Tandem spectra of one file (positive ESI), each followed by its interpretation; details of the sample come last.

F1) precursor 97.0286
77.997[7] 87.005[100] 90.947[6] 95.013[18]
Best ion formula, uncertain: C5H5O2+. This scan alone may not settle the call. Much of the strong signal is not assigned to this ion. RT 886 s.

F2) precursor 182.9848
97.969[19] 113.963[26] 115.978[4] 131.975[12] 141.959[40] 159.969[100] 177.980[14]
Likely inorganic or metal-containing ion. (p = 0.80). RT 887 s.

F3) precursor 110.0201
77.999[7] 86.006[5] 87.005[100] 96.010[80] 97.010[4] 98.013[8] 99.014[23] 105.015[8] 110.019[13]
Probably not a sample metabolite as such: magnesium adduct ion, MgC2H7O2Na+. This scan alone may not settle the call. (p = 0.80). RT 887 s.

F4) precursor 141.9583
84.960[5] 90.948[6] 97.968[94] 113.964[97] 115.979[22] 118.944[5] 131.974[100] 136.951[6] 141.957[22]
Likely inorganic or metal-containing ion. (p = 0.80). RT 890 s.

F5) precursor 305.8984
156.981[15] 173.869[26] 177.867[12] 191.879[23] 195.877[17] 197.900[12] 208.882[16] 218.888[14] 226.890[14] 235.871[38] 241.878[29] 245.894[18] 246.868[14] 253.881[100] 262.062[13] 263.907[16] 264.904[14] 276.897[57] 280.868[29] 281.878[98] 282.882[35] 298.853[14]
Likely inorganic or metal-containing ion. This scan alone may not settle the call. (p = 0.78). RT 893 s.

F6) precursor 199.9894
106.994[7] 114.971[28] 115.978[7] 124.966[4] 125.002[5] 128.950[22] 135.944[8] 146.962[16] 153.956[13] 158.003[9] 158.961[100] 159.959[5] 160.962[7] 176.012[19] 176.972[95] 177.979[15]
Likely inorganic or metal-containing ion. (p = 0.80). RT 896 s.

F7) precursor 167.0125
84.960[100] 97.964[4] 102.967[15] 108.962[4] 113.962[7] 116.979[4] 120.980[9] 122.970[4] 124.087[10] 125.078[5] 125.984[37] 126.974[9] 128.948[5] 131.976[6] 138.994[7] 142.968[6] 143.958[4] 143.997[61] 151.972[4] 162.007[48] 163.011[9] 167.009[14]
Likely inorganic or metal-containing ion. (p = 0.80). RT 896 s.

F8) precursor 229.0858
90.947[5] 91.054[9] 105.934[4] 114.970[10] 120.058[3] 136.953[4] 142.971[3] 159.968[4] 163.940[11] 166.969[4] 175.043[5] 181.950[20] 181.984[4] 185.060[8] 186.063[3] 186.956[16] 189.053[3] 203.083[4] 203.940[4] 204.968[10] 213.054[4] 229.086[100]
Best ion formula, uncertain: C14H13O3+. RT 897 s.

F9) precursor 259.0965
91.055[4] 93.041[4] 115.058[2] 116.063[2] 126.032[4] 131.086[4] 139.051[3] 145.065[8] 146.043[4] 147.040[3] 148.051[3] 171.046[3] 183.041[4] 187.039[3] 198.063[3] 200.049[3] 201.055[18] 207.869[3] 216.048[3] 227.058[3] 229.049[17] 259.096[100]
The ion is C15H15O4+. RT 897 s.

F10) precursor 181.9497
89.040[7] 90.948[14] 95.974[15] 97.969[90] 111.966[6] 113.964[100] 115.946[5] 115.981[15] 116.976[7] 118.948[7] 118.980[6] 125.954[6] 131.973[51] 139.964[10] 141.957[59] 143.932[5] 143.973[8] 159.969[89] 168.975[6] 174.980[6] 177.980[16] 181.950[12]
Likely inorganic or metal-containing ion. (p = 0.80). RT 898 s.

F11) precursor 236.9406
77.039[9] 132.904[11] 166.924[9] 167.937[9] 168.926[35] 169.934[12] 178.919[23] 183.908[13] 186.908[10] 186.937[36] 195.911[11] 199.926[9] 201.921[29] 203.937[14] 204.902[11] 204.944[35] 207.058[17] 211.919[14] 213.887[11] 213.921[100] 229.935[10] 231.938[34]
Likely inorganic or metal-containing ion. This scan alone may not settle the call. (p = 0.73). RT 899 s.

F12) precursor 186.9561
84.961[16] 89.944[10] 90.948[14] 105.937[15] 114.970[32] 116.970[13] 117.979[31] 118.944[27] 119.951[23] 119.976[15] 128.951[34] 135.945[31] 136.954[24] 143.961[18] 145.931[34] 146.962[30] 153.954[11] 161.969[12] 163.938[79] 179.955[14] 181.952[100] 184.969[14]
Likely inorganic or metal-containing ion. (p = 0.80). RT 900 s.

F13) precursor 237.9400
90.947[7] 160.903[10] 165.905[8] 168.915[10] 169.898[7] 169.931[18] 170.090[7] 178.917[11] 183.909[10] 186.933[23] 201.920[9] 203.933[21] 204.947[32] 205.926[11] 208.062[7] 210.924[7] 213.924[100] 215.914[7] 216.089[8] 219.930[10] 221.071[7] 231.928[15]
Neutral losses: H2O to 219.930, 3 H2O to 183.909. Formula: undetermined. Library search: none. RT 900 s.

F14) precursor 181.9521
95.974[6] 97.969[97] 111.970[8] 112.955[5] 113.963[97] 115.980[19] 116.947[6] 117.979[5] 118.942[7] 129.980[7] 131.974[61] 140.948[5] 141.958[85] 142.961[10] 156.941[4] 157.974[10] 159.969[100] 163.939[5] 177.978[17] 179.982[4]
Likely inorganic or metal-containing ion. (p = 0.80). RT 901 s.

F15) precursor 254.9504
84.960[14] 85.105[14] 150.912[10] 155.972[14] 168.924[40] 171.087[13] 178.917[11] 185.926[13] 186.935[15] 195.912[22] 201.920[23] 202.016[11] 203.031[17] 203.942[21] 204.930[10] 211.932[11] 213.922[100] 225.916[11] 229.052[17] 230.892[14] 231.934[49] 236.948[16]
Best ion formula, uncertain: C7H6Cl3N2O2+. This scan alone may not settle the call. (p = 0.59). RT 901 s.
Fragment ions: 84.960: CH3Cl2+; 150.912: CH2Cl3O2+; 185.926: C4H3Cl3NO+ loss of C3H3NO; 195.912: C5HCl3NO+ loss of C2H5NO; 201.920: C4H3Cl3NO2+ loss of C3H3N; 213.922: C5H3Cl3NO2+ loss of C2H3N

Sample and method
Organism: Citrus sinensis
Instrument: maXis 4G
Preparation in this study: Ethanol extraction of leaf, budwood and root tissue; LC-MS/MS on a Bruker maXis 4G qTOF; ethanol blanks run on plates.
Sample metadata: extract: ethanol; disease rating: 3.5; health: Sick; genotype: rootstock Sour Orange; setting: orchard grove; material: Budwood; strain: Parson Brown scion
Dataset: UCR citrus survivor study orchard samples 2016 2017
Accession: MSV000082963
